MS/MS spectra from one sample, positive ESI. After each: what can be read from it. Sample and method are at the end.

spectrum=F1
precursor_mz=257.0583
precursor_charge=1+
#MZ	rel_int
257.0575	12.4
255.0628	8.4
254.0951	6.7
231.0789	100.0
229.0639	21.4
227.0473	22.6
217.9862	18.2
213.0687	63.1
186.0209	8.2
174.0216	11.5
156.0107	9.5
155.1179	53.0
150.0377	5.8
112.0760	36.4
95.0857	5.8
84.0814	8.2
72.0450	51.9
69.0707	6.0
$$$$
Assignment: Losses from the precursor: CO to 229.0639, CH2O to 227.0473, CO2 to 213.0687. Small ions: 112.0760 C6H10NO+, 95.0857 C7H11+, 84.0814 C5H10N+, 72.0450 C3H6NO+. Retention 4.6 min.

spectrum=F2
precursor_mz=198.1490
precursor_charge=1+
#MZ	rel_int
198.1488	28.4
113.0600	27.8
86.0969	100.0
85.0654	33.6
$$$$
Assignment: Likely formula C11H19NO2 ([M+H]+, ion C11H20NO2+). Retention 4.2 min.
Possible structures for C11H19NO2 [M+H]+ (probability): 10% 1-piperidin-1-ylhexane-1,4-dione, CCC(=O)CCC(=O)N1CCCCC1 | 9% 1-piperidin-1-ylhexane-1,5-dione, CC(=O)CCCC(=O)N1CCCCC1 | 4% CC(=O)CCCC(=O)NC1CCCC1 (in silico) | 77% other
Assigned peaks: 85.0654 = C5H9O+ | 86.0969 = C5H12N+ | 113.0600 = C6H9O2+ (loss of C5H11N) | 198.1488 = C11H20NO2+ precursor

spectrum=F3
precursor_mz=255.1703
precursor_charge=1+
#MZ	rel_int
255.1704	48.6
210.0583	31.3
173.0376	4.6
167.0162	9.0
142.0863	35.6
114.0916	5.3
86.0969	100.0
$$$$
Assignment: Likely formula C13H22N2O3 ([M+H]+, ion C13H23N2O3+). Retention 4.7 min.
Assigned peaks: 86.0969 = C5H12N+ | 114.0916 = C6H12NO+ | 142.0863 = C7H12NO2+ | 255.1704 = C13H23N2O3+ precursor

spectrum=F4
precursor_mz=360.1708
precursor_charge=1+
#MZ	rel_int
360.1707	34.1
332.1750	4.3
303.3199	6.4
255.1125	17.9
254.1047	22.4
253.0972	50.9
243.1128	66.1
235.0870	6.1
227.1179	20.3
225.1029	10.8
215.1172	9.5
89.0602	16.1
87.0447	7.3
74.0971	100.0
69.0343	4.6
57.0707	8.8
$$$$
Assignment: Tentative formulas, best first: C22H22N3O2+ 0.61. Top candidate: [M+H]+ of C22H21N3O2. Under C22H22N3O2+: fragment formulas: 255.1125 C15H15N2O2+, 253.0972 C15H13N2O2+, 243.1128 C14H15N2O2+, 235.0870 C15H11N2O+, 227.1179 C14H15N2O+, 225.1029 C14H13N2O+, 87.0447 C4H7O2+, 74.0971 C4H12N+, 69.0343 C4H5O+, 57.0707 C4H9+. Retention 4.1 min.

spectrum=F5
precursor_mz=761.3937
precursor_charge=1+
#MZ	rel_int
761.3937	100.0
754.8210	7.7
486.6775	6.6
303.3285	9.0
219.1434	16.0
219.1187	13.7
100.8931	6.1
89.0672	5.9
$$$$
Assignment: Ion formula probably C32H66KO17+. Another ion of the same compound would help confirm this. Retention 4.3 min.

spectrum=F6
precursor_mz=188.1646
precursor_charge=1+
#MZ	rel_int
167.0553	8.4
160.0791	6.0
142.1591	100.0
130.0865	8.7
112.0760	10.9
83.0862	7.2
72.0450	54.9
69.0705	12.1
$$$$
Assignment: Tentatively 2-Aminodecanoic acid, CCCCCCCCC(N)C(=O)O (C10H21NO2, [M+H]+). Class: Carboxylic acids and derivatives. Retention 4.6 min.
Possible structures for C10H21NO2 [M+H]+ (probability): 62% 2-Aminodecanoic acid, CCCCCCCCC(N)C(=O)O | 3% 2-amino-8-methylnonanoic acid, CC(C)CCCCCC(N)C(=O)O | 35% other
Assigned peaks: 69.0705 = C5H9+ | 72.0450 = C3H6NO+ | 83.0862 = C6H11+ | 130.0865 = C6H12NO2+ (loss of C4H10) | 142.1591 = C9H20N+ (loss of CH2O2)

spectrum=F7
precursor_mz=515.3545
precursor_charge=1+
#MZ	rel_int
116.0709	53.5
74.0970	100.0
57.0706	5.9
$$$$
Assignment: Small ions: 116.0709 C5H10NO2+, 74.0970 C4H12N+. Retention 4.1 min.

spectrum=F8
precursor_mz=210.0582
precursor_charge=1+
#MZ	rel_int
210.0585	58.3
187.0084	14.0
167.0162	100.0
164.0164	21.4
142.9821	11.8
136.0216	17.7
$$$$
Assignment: Ion formula probably C10H12NO2S+. Retention 4.7 min.
Assigned peaks: 136.0216 = C7H6NS+ (loss of C3H6O2) | 164.0164 = C8H6NOS+ (loss of C2H6O) | 167.0162 = C8H7O2S+ (loss of C2H5N) | 210.0585 = C10H12NO2S+ precursor

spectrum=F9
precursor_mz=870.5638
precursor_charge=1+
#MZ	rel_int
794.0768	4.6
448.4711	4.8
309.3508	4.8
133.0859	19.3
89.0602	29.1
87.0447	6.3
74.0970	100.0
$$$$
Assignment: Small ions: 133.0859 C6H13O3+, 89.0602 C4H9O2+, 87.0447 C4H7O2+, 74.0970 C4H12N+. Often a marker: 133.0859 (polyethylene glycol unit), 89.0602 (polyethylene glycol unit); isomers are possible. Retention 4.2 min.

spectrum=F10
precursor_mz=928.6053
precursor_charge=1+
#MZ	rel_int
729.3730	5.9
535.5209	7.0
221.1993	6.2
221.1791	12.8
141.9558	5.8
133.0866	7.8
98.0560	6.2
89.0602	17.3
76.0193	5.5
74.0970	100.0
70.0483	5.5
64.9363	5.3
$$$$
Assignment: Small ions: 133.0866 C6H13O3+, 89.0602 C4H9O2+, 74.0970 C4H12N+. Often a marker: 89.0602 (polyethylene glycol unit); isomers are possible. Retention 4.7 min.

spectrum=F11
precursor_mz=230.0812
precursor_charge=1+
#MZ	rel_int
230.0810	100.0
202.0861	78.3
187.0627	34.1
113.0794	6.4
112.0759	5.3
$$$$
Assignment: Likely formula C13H11NO3 ([M+H]+, ion C13H12NO3+). Retention 4.5 min.
Assigned peaks: 187.0627 = C11H9NO2+• | 202.0861 = C12H12NO2+ (loss of CO) | 230.0810 = C13H12NO3+ precursor

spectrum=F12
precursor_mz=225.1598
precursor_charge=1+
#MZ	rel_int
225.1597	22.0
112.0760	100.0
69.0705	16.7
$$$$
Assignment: Likely formula C12H20N2O2 ([M+H]+, ion C12H21N2O2+). Retention 4.6 min.
Possible structures for C12H20N2O2 [M+H]+ (probability): 48% 1,2-di(piperidin-1-yl)ethane-1,2-dione, O=C(C(=O)N1CCCCC1)N1CCCCC1 | 52% other
Assigned peaks: 69.0705 = C5H9+ | 112.0760 = C6H10NO+ | 225.1597 = C12H21N2O2+ precursor

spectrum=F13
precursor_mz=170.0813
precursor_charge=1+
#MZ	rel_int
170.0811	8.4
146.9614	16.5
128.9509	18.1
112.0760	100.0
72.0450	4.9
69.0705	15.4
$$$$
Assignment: Likely formula C8H11NO3 ([M+H]+, ion C8H12NO3+). Retention 4.0 min.
Assigned peaks: 69.0705 = C5H9+ | 72.0450 = C3H6NO+ (loss of C5H6O2) | 112.0760 = C6H10NO+ (loss of C2H2O2) | 170.0811 = C8H12NO3+ precursor

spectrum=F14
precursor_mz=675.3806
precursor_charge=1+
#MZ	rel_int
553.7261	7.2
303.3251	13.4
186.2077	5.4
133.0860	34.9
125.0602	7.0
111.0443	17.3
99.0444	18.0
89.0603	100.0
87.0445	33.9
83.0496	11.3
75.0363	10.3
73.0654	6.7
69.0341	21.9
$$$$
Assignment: Ion formula probably C30H59O16+. Retention 4.0 min.
Possible structures for C30H58O16 [M+H]+ (probability): 7% OCCOCCOCCOCCOCCOCCOC1COC2C(OCCOCCOCCOCCOCCOCCO)COC12 (in silico) | 4% OCCOCCOCCOCCOCCOCCOCCOC1COC2C(OCCOCCOCCOCCOCCO)COC12 (in silico) | 89% other
Assigned peaks: 69.0341 = C4H5O+ | 73.0654 = C4H9O+ | 83.0496 = C5H7O+ | 87.0445 = C4H7O2+ | 89.0603 = C4H9O2+ | 99.0444 = C5H7O2+ | 111.0443 = C6H7O2+ | 125.0602 = C7H9O2+ | 133.0860 = C6H13O3+

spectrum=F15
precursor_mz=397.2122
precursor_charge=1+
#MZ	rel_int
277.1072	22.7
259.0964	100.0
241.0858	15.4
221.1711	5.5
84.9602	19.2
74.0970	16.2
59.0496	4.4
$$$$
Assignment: Tentative formulas, best first: C23H29N2O4+ 0.75. Top candidate: [M+H]+ of C23H28N2O4. Under C23H29N2O4+: assigned ions: 259.0964 C15H15O4+, 241.0858 C15H13O3+, 74.0970 C4H12N+, 59.0496 C3H7O+. Retention 4.6 min.

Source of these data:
MS platform: Q Exactive HF
Preparation in this study: Culture supernatant extracted by solid phase extraction (PPL); untargeted LC-MS/MS on Q Exactive HF.
This injection: material: culture supernatant; extract: solid phase extraction (PPL)
Project: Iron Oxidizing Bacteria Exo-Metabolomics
